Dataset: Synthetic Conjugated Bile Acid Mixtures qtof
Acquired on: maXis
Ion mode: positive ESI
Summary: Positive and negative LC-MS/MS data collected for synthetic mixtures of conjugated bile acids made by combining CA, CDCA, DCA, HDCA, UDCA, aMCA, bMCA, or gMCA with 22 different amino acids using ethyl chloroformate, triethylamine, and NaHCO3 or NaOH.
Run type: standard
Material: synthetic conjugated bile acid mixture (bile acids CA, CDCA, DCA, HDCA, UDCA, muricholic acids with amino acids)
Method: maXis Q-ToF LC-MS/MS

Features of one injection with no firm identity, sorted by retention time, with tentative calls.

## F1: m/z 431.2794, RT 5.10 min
(133.104, 3),
(147.121, 2),
(149.133, 3) "C11H17+",
(159.122, 6),
(161.134, 3) "C12H17+",
(181.124, 3) "C11H17O2+",
(199.150, 2) "C15H19+",
(245.157, 2) "C16H21O2+",
(287.197, 2) "C17H28NaO2+",
(337.255, 4),
(355.265, 13),
(411.228, 3),
(429.229, 4),
(431.279, 100) "C24H40NaO5+ (precursor)"
Annotation: Ion formula probably C24H40NaO5+. (p = 0.56)

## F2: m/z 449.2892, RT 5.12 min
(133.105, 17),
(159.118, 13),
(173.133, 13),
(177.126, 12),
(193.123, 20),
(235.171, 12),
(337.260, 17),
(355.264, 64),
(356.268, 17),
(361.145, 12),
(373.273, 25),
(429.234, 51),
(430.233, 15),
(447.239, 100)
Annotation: Ion formula probably C24H42NaO6+. This ion alone may not settle the call.

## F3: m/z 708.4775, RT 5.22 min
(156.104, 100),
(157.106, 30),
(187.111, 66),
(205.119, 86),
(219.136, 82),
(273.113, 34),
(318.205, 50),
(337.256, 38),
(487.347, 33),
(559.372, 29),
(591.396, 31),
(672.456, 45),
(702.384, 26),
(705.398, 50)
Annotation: Precursor loses 2 H2O to 672.456. No formula scored well. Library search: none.

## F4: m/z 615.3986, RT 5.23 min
(120.081, 5) "C8H10N+",
(152.071, 27) "C8H10NO2+",
(198.076, 5),
(209.083, 6) "C11H13O4+",
(226.109, 29) "C11H16NO4+",
(227.111, 5),
(241.119, 6),
(355.269, 4) "C24H35O2+",
(412.283, 6),
(510.280, 6),
(527.311, 9) "C28H44N2NaO6+ (loss of C5H12O)",
(612.391, 5),
(613.390, 5),
(615.398, 100) "C33H56N2NaO7+ (precursor)"
Annotation: C33H56N2NaO7+; most likely C33H56N2O7 as [M+Na]+. No structure assigned. This ion alone may not settle the call. (p = 0.88)

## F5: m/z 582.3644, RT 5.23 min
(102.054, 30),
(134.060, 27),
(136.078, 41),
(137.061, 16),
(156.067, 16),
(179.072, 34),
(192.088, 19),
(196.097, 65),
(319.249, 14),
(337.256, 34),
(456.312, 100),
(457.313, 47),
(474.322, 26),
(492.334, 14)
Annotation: Low-mass fragments fit 102.054 C4H8NO2+. No formula scored well. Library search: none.

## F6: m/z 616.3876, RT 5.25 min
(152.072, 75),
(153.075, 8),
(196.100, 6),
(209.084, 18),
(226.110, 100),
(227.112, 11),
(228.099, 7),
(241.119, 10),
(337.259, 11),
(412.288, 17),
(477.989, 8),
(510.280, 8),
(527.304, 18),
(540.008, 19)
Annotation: No formula scored well. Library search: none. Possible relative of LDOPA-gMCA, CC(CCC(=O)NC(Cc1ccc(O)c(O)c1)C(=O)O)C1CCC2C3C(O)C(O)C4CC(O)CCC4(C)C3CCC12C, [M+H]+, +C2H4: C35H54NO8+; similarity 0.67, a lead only.

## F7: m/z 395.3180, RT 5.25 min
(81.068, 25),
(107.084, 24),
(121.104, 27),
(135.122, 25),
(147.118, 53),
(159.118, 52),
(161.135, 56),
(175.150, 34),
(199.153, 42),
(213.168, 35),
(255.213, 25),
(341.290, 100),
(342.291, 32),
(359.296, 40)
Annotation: Ion formula C24H43O4+; adduct and structure open.

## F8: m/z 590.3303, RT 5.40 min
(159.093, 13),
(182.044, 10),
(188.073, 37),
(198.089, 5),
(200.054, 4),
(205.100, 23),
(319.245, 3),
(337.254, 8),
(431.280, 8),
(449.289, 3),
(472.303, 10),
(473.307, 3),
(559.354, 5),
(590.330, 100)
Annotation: Tentative formulas, best first: C25H53NO12P+, score 0.23. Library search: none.
